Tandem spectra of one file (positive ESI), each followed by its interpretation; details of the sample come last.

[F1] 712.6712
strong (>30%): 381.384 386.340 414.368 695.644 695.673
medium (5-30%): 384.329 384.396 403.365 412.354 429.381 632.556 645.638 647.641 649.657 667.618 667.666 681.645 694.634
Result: Neutral losses: NH3 to 695.644, C2H7N to 667.618. It comes off at 12.4 min.

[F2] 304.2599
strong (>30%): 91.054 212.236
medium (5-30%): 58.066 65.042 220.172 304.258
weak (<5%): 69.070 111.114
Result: A weak lead: FA 18:1 amide, C18H35NO, [M+Na]+. This ion alone may not settle the call. It comes off at 12.4 min.
Assigned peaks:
- 58.066: C3H8N+
- 91.054: C7H7+
- 212.236: C14H30N+ (loss of C4H5NaO)

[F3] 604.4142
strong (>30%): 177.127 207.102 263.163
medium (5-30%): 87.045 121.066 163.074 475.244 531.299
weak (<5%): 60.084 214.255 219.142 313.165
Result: Ion C35H58NO7+, likely [M+NH4]+ of C35H54O7; structure open. It comes off at 12.4 min.
Assigned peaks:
- 87.045: C4H7O2+
- 121.066: C8H9O+
- 163.074: C10H11O2+
- 177.127: C12H17O+
- 207.102: C12H15O3+
- 263.163: C16H23O3+

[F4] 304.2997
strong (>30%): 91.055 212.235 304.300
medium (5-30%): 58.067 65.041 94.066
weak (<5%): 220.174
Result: Low-mass fragments fit 94.066 C6H8N+, 91.055 C7H7+. It comes off at 12.4 min.

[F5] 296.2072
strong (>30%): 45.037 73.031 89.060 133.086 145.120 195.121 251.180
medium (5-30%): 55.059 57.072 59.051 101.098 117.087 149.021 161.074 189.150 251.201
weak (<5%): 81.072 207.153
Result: Ion formula probably C13H30NO6+. The call may need more than this one scan. Much of the strong signal is not assigned to this ion. It comes off at 12.5 min.

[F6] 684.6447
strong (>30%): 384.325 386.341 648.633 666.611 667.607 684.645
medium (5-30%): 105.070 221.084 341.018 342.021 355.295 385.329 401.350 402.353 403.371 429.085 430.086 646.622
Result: Low-mass fragments fit 105.070 C8H9+. Candidate ion formulas, none certain: C42H86NO5+ 0.21. It comes off at 12.5 min.

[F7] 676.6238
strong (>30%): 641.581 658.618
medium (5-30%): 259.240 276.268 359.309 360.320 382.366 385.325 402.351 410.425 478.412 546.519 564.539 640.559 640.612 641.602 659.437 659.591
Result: A weak lead: Cer 43:3;O3, C43H81NO4, [M+H]+. It comes off at 12.6 min.
Assigned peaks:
- 276.268: C19H34N+
- 382.366: C24H48NO2+
- 564.539: C36H70NO3+ (loss of C7H12O)
- 641.581: C43H77O3+ (loss of H2O + NH3)
- 658.618: C43H80NO3+ (loss of H2O)

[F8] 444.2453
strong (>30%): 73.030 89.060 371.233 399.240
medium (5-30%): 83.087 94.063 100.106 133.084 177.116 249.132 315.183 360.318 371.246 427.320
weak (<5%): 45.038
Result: Low-mass fragments fit 89.060 C4H9O2+, 83.087 C6H11+. It comes off at 12.7 min.

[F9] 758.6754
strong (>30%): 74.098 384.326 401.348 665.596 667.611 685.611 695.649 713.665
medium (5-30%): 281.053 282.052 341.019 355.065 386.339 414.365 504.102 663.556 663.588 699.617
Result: Neutral losses: C3H9NO2 to 667.611. Low-mass fragments fit 74.098 C4H12N+. It comes off at 12.8 min.

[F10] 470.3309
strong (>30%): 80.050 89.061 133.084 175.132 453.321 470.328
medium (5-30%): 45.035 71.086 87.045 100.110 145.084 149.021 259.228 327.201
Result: Low-mass fragments fit 89.061 C4H9O2+, 87.045 C4H7O2+, 80.050 C5H6N+, 71.086 C5H11+, 45.035 C2H5O+. It comes off at 12.8 min.

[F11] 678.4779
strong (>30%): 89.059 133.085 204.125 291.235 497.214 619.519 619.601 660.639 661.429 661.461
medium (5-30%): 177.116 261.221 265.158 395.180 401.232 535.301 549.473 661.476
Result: Ion formula probably C35H68NO11+. It comes off at 12.8 min.

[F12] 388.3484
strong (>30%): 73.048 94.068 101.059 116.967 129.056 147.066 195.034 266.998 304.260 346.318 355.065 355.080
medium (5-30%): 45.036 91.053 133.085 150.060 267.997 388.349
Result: Not annotated. It comes off at 12.8 min.

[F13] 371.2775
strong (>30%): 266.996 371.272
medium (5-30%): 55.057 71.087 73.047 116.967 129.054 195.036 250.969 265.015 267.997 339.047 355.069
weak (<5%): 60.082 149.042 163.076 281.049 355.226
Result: Likely siloxane background ion. It comes off at 12.9 min.

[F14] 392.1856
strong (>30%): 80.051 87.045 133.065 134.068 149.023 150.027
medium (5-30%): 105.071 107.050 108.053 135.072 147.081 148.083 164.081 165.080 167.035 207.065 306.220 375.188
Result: Low-mass fragments fit 105.071 C8H9+, 87.045 C4H7O2+, 80.051 C5H6N+. It comes off at 12.9 min.

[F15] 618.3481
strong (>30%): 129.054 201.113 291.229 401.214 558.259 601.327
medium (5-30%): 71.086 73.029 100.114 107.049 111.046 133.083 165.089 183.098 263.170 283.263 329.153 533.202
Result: Likely (AA-BD)3 cyclic, O=C1CCCCC(=O)OCCCCOC(=O)CCCCC(=O)OCCCCOC(=O)CCCCC(=O)OCCCCO1 (C30H48O12, [M+NH4]+). Class: Carboxylic acids and derivatives. It comes off at 12.9 min.
Candidates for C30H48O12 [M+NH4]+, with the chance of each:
- 0.83 (AA-BD)3 cyclic, O=C1CCCCC(=O)OCCCCOC(=O)CCCCC(=O)OCCCCOC(=O)CCCCC(=O)OCCCCO1
- 0.17 something else
Assigned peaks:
- 71.086: C5H11+
- 73.029: C3H5O2+
- 107.049: C7H7O+
- 129.054: C6H9O3+
- 201.113: C10H17O4+
- 283.263: C18H35O2+
- 291.229: C19H31O2+
- 329.153: C23H21O2+
- 401.214: C20H33O8+
- 601.327: C30H49O12+ (loss of NH3)

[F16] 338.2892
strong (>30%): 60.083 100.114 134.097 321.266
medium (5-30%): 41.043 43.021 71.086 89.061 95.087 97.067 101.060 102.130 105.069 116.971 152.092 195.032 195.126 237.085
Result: Low-mass fragments fit 134.097 C9H12N+, 95.087 C7H11+, 89.061 C4H9O2+, 71.086 C5H11+. It comes off at 12.9 min.

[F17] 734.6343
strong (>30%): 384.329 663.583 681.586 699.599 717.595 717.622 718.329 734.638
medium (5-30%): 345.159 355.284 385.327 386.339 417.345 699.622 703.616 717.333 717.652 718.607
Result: Neutral losses: H2O + NH3 to 699.599. Candidate ion formulas, none certain: C45H84NO6+ 0.09. It comes off at 12.9 min.

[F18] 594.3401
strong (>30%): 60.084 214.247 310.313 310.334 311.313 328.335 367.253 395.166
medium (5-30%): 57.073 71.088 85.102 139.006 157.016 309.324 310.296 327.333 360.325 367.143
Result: Low-mass fragments fit 85.102 C6H13+. It comes off at 12.9 min.

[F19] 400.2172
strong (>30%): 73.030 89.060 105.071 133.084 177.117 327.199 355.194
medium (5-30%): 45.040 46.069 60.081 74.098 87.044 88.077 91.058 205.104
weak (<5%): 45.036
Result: Neutral losses: CH3NO to 355.194. Low-mass fragments fit 89.060 C4H9O2+, 88.077 C4H10NO+, 87.044 C4H7O2+, 73.030 C3H5O2+, 60.081 C3H10N+. It comes off at 12.9 min.

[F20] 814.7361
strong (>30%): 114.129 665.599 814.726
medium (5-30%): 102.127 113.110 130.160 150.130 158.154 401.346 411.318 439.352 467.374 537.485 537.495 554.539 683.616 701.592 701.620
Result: Low-mass fragments fit 130.160 C8H20N+, 102.127 C6H16N+. It comes off at 13.0 min.

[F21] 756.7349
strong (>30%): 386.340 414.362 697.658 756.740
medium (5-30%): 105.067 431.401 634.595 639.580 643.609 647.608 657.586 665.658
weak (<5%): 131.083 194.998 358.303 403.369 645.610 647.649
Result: Neutral losses: C3H9N to 697.658. Candidate ion formulas, none certain: C49H94N3O2+ 0.16. It comes off at 13.1 min.

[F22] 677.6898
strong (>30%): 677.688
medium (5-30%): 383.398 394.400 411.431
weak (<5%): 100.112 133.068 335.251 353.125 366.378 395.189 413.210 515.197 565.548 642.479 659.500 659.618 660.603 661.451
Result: Low-mass fragments fit 100.112 C6H14N+. Candidate ion formulas, none certain: C44H89N2O2+ 0.23. It comes off at 13.2 min.

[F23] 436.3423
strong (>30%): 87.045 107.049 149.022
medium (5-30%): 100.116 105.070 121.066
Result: Ion formula probably C26H46NO4+. Class: Benzene and substituted derivatives. It comes off at 13.2 min.
Assigned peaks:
- 87.045: C4H7O2+
- 105.070: C8H9+
- 107.049: C7H7O+
- 121.066: C8H9O+
- 149.022: C8H5O3+

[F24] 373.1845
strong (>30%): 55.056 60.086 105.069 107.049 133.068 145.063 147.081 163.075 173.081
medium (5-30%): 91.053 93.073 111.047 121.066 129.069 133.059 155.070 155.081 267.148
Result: Not annotated. It comes off at 13.2 min.

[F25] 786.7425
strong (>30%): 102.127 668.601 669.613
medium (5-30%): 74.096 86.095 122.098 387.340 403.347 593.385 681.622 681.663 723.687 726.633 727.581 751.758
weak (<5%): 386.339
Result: Low-mass fragments fit 122.098 C8H12N+, 102.127 C6H16N+, 86.095 C5H12N+, 74.096 C4H12N+. It comes off at 13.3 min.

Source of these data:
Source given for the study: unidentified soil organisms
Instrument: TripleTOF 5600
Sample: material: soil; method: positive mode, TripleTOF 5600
Study: Nitrogen deposition soil samples
